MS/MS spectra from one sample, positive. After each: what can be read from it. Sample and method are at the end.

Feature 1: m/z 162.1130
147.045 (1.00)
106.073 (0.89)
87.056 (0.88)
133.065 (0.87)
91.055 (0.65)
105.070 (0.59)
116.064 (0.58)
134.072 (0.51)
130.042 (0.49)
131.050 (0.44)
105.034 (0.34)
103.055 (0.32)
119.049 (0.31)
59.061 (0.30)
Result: Ion formula probably C7H16NO3+. Some main peaks are unassigned, so the spectrum may be mixed. It comes off at 206 s.

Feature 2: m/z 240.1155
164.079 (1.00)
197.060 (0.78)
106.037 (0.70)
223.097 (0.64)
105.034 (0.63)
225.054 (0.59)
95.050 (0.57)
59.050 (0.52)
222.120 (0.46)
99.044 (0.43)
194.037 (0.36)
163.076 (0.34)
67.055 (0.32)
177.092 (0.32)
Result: Ion formula probably C13H19ClNO+. It comes off at 206 s.

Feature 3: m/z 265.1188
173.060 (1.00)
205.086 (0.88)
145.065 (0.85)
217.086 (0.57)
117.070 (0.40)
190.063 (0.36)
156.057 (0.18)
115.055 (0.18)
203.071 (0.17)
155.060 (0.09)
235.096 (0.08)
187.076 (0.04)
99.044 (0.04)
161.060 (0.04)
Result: Ion C13H17N2O4+, likely [M+H]+ of C13H16N2O4; structure open. (p = 0.76). It comes off at 206 s.
Peak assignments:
- 99.044 C5H7O2+
- 115.055 C9H7+
- 117.070 C9H9+
- 145.065 C10H9O+
- 155.060 C10H7N2+
- 156.057 C11H8O+•
- 161.060 C10H9O2+
- 173.060 C11H9O2+ loss of C2H8N2O2
- 187.076 C12H11O2+ loss of CH6N2O2
- 190.063 C11H10O3+•
- 203.071 C12H11O3+ loss of CH6N2O
- 205.086 C12H13O3+ loss of CH4N2O

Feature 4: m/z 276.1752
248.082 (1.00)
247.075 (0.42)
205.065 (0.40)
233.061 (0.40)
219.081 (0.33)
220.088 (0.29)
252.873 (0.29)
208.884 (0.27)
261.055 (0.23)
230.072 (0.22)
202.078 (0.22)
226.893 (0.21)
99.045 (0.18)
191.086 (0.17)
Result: Unknown. It comes off at 206 s.

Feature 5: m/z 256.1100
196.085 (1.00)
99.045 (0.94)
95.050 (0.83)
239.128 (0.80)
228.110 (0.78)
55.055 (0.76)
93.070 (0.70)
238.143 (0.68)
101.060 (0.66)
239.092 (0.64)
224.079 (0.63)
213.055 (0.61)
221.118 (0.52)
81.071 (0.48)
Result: Small ions: 95.050 C6H7O+, 93.070 C7H9+, 81.071 C6H9+, 55.055 C4H7+. It comes off at 207 s.

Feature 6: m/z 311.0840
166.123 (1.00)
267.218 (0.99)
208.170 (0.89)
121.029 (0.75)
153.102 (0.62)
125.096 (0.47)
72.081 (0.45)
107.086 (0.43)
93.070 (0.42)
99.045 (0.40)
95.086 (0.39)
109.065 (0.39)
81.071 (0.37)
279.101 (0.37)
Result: Small ions: 107.086 C8H11+, 95.086 C7H11+, 93.070 C7H9+, 81.071 C6H9+, 72.081 C4H10N+. It comes off at 207 s.

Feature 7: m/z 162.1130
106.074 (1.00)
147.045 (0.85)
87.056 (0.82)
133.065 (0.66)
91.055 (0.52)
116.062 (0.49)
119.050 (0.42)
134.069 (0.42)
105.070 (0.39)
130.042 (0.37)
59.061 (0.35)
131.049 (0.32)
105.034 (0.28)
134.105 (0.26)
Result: Ion formula probably C7H16NO3+. Some main peaks are unassigned, so the spectrum may be mixed. It comes off at 207 s.

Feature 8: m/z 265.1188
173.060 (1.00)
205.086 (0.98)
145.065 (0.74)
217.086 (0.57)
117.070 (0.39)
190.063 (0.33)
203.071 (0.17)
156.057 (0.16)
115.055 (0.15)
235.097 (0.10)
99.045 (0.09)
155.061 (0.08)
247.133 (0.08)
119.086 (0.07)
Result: Ion C13H17N2O4+, likely [M+H]+ of C13H16N2O4; structure open. (p = 0.75). It comes off at 207 s.
Peak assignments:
- 99.045 C5H7O2+
- 115.055 C9H7+
- 117.070 C9H9+
- 119.086 C9H11+
- 145.065 C10H9O+
- 155.061 C10H7N2+
- 156.057 C11H8O+•
- 173.060 C11H9O2+ loss of C2H8N2O2
- 190.063 C11H10O3+•
- 203.071 C12H11O3+ loss of CH6N2O
- 205.086 C12H13O3+ loss of CH4N2O

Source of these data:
Source given for the study: chemicals
Mass spectrometer: Q Exactive Plus
Study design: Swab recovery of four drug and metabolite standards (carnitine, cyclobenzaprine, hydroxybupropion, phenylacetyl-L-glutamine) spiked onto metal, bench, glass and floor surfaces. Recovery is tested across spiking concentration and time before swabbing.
Run details: material: carnitine; setting: Floor surface; dose: 1 uM; time: 10080 min
Title: Swabbing Project Massive Documents data
Tags: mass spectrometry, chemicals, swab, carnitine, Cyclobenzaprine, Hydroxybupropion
